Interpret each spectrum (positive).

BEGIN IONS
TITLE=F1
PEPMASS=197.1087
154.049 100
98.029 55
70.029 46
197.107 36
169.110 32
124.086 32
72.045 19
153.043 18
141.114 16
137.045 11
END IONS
Unassigned. RT 248 s.

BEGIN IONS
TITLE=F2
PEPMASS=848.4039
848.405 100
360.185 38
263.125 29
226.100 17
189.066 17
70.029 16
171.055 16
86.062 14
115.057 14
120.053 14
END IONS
Low-mass fragments fit 70.029 C3H4NO+. RT 210 s.

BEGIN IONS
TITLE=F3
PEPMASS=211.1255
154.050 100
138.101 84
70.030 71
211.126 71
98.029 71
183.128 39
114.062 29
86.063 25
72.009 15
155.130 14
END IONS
No confident match or formula. RT 235 s.

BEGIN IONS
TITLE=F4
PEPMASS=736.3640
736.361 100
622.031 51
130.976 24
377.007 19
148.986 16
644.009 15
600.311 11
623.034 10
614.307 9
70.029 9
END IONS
Low-mass fragments fit 70.029 C3H4NO+. RT 216 s.

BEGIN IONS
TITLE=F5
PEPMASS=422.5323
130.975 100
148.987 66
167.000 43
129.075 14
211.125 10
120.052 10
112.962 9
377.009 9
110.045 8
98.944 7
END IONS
Reads as inorganic or metal-containing ion. RT 184 s.

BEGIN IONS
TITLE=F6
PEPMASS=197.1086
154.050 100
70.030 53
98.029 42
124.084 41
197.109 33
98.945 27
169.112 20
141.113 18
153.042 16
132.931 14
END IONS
Unassigned. RT 188 s.

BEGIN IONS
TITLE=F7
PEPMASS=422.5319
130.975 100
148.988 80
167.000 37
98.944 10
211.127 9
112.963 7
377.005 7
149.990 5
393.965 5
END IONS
Reads as inorganic or metal-containing ion. RT 232 s.

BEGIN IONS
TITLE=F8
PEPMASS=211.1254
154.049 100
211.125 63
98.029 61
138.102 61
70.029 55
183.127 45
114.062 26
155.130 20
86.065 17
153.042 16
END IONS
No confident match or formula. RT 182 s.

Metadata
Organism listed for the study: Skin microbe isolates
Acquired on: impact HD
Medium: TSB
Setting: human skin isolate
Material: culture extract of skin isolate
Extract: SPE HLB, 100% MeOH elution
Project: Human Skin Microbiome Isolates
